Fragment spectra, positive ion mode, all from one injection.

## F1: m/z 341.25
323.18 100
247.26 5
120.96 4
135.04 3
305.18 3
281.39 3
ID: Ion formula probably C23H33O2+. This spectrum alone may not be enough to confirm it. Retention time: 4518 s. CE 35.

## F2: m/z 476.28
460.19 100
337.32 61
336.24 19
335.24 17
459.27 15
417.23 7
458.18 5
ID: Ion formula probably C23H43NO7P+. This spectrum alone may not be enough to confirm it. Retention time: 4526 s. CE 35.

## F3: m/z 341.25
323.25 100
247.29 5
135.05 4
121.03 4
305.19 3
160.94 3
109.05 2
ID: Ion formula probably C23H33O2+. This spectrum alone may not be enough to confirm it. Retention time: 4526 s. CE 35.

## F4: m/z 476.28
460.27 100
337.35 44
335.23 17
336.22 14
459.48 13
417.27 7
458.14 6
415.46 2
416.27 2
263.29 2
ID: Ion formula probably C23H43NO7P+. This spectrum alone may not be enough to confirm it. Retention time: 4530 s. CE 35.

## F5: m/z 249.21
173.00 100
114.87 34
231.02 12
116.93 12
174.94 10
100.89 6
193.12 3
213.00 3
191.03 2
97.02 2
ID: Ion formula probably C13H29O4+. This spectrum alone may not be enough to confirm it. Retention time: 4537 s. CE 35.

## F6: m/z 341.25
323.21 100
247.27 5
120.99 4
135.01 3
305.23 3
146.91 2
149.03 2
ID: Ion formula probably C23H33O2+. This spectrum alone may not be enough to confirm it. Retention time: 4549 s. CE 35.

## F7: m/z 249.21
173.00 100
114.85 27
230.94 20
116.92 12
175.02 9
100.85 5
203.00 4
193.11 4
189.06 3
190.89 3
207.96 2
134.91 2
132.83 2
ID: Ion formula probably C13H29O4+. This spectrum alone may not be enough to confirm it. Retention time: 4549 s. CE 35.

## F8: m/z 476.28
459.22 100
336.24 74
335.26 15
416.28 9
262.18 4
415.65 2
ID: Ion formula probably C23H43NO7P+. This spectrum alone may not be enough to confirm it. Retention time: 4552 s. CE 35.

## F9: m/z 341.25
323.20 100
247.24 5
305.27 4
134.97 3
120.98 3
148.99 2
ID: Ion formula probably C23H33O2+. This spectrum alone may not be enough to confirm it. Retention time: 4556 s. CE 35.

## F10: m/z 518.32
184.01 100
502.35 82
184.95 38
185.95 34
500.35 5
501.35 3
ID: Ion formula probably C26H49NO7P+. This spectrum alone may not be enough to confirm it. Retention time: 4573 s. CE 35.

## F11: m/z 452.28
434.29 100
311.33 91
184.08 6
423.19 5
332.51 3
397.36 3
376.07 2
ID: Ion formula probably C21H43NO7P+. This spectrum alone may not be enough to confirm it. Retention time: 4611 s. CE 35.

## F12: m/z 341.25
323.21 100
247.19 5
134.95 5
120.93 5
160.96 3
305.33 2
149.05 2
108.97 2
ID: Ion formula probably C23H33O2+. This spectrum alone may not be enough to confirm it. Retention time: 4611 s. CE 35.

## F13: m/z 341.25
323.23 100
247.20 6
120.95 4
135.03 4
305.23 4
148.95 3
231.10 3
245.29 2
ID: Ion formula probably C23H33O2+. This spectrum alone may not be enough to confirm it. Retention time: 4615 s. CE 35.

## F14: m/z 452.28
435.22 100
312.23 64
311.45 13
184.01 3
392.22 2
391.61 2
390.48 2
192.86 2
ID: Ion formula probably C21H43NO7P+. This spectrum alone may not be enough to confirm it. Retention time: 4616 s. CE 35.

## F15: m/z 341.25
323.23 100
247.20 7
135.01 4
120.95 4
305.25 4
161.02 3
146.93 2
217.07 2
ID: Ion formula probably C23H33O2+. This spectrum alone may not be enough to confirm it. Retention time: 4618 s. CE 35.

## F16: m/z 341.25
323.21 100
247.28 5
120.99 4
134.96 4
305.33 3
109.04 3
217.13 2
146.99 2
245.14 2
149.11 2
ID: Ion formula probably C23H33O2+. This spectrum alone may not be enough to confirm it. Retention time: 4641 s. CE 35.

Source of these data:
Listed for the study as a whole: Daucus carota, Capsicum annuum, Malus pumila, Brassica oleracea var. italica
Acquired on: LTQ-FT (Thermo Fisher Scientific)
Sample metadata: organism: Brassica rapa var. pekinensis; tissue: shoot; isolate: KDRI2022_SE62_KP005
Study: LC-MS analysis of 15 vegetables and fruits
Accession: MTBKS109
